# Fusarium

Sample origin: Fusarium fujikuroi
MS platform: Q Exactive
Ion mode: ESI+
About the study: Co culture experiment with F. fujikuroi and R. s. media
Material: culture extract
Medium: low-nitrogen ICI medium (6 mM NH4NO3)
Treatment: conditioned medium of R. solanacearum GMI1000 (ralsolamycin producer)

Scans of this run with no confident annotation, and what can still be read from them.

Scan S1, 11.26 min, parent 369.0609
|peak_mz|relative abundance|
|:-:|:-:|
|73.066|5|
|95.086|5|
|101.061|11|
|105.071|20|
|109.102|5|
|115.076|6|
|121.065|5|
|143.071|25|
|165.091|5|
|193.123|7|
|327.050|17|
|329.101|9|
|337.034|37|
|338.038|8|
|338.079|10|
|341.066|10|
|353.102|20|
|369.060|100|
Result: Fragments with one fitting formula: 115.076 C6H11O2+, 109.102 C8H13+, 105.071 C8H9+, 101.061 C5H9O2+, 95.086 C7H11+, 73.066 C4H9O+.

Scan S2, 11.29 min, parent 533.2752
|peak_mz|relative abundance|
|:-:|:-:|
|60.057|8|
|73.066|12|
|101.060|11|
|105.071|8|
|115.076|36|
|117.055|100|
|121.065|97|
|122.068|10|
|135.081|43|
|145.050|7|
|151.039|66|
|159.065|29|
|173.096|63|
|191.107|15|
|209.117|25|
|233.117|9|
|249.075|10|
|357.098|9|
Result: C29H41O9+; most likely C29H40O9 as [M+H]+. No structure assigned. This ion alone may not settle the call.
Fragment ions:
  m/z 249.075 C13H13O5+
  m/z 233.117 C14H17O3+
  m/z 209.117 C12H17O3+
  m/z 191.107 C12H15O2+
  m/z 173.096 C12H13O+
  m/z 159.065 C7H11O4+
  m/z 151.039 C8H7O3+
  m/z 145.050 C6H9O4+
  m/z 117.055 C5H9O3+
  m/z 115.076 C6H11O2+
  m/z 105.071 C8H9+
  m/z 101.060 C5H9O2+
  m/z 73.066 C4H9O+

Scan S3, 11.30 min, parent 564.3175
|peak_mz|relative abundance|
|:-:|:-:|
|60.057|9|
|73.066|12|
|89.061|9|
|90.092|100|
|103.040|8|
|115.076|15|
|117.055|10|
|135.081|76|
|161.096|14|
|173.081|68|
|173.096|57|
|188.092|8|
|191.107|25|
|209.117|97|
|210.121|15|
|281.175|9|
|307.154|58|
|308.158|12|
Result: Ranked ion formulas (unconfirmed): C30H46NO9+ (score 0.66, explains 93%). Under C30H46NO9+: peaks explained: 307.154 C17H23O5+, 281.175 C16H25O4+, 209.117 C12H17O3+, 191.107 C12H15O2+, 188.092 C8H14NO4+, 173.096 C12H13O+, 173.081 C8H13O4+, 161.096 C11H13O+, 117.055 C5H9O3+, 115.076 C6H11O2+, 103.040 C4H7O3+, 89.061 C4H9O2+, 73.066 C4H9O+.

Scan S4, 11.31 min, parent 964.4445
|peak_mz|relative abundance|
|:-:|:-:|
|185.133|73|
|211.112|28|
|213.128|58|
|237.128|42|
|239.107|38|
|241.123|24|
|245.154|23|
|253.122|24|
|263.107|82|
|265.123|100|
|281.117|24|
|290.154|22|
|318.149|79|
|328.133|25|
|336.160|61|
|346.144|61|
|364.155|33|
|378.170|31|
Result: C50H66N3O16+; most likely C25H31NO8 as [2M+NH4]+. No structure assigned. This ion alone may not settle the call.
Fragment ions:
  m/z 378.170 C23H24NO4+
  m/z 364.155 C22H22NO4+
  m/z 346.144 C22H20NO3+
  m/z 336.160 C21H22NO3+
  m/z 328.133 C22H18NO2+
  m/z 318.149 C21H20NO2+
  m/z 290.154 C20H20NO+
  m/z 281.117 C18H17O3+
  m/z 265.123 C18H17O2+
  m/z 263.107 C18H15O2+
  m/z 253.122 C17H17O2+
  m/z 245.154 C16H21O2+
  m/z 241.123 C16H17O2+
  m/z 239.107 C16H15O2+
  m/z 237.128 C17H17O+
  m/z 213.128 C15H17O+
  m/z 211.112 C15H15O+
  m/z 185.133 C14H17+

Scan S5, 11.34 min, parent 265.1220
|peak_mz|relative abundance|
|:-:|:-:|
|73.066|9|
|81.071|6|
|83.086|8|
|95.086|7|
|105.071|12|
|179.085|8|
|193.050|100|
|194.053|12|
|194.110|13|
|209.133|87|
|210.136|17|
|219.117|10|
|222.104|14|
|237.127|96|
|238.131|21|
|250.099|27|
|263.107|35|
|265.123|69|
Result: C18H17O2+; most likely C18H16O2 as [M+H]+. No structure assigned.
Fragment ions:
  m/z 265.123 precursor
  m/z 250.099 C17H14O2+•
  m/z 237.127 C17H17O+
  m/z 222.104 C16H14O+•
  m/z 219.117 C17H15+
  m/z 209.133 C16H17+
  m/z 194.110 C15H14+•
  m/z 179.085 C14H11+
  m/z 105.071 C8H9+
  m/z 95.086 C7H11+
  m/z 83.086 C6H11+
  m/z 81.071 C6H9+
  m/z 73.066 C4H9O+

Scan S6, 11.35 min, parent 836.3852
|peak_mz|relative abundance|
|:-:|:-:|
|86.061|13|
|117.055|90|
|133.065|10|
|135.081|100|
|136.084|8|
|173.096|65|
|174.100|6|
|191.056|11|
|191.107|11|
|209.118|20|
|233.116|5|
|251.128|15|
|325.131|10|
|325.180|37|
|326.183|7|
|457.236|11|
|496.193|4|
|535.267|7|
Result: C45H58NO14+; most likely C45H54O14 as [M+NH4]+. No structure assigned.
Fragment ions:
  m/z 325.180 C21H25O3+
  m/z 325.131 C16H21O7+
  m/z 251.128 C14H19O4+
  m/z 209.118 C12H17O3+
  m/z 191.107 C12H15O2+
  m/z 191.056 C7H11O6+
  m/z 173.096 C12H13O+
  m/z 133.065 C9H9O+
  m/z 117.055 C5H9O3+

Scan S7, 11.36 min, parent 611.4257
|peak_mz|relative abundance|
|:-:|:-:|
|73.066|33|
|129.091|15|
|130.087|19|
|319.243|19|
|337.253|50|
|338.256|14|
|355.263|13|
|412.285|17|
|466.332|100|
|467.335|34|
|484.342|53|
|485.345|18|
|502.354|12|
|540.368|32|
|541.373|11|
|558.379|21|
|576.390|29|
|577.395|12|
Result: Precursor loses H2O + NH3 to 576.390. Fragments with one fitting formula: 130.087 C6H12NO2+, 73.066 C4H9O+.

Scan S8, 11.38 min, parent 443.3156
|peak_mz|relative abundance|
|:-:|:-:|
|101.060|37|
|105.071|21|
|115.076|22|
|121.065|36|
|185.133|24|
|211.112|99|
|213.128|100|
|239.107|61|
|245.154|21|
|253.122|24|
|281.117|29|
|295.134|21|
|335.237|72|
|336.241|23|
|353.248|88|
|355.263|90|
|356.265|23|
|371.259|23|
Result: Ion formula probably C28H43O4+. Likely class: Steroids and steroid derivatives.
Structure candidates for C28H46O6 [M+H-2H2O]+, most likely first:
  CC(CCC(=O)OCC=CCO)C1CCC2C3C(O)CC4CC(O)CCC4(C)C3CC(O)C12C, p=0.12
  not listed, p=0.88
Fragment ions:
  m/z 371.259 C24H35O3+
  m/z 355.263 C24H35O2+
  m/z 353.248 C24H33O2+
  m/z 245.154 C16H21O2+
  m/z 239.107 C16H15O2+
  m/z 213.128 C15H17O+
  m/z 211.112 C15H15O+
  m/z 185.133 C14H17+
  m/z 115.076 C6H11O2+
  m/z 105.071 C8H9+
  m/z 101.060 C5H9O2+
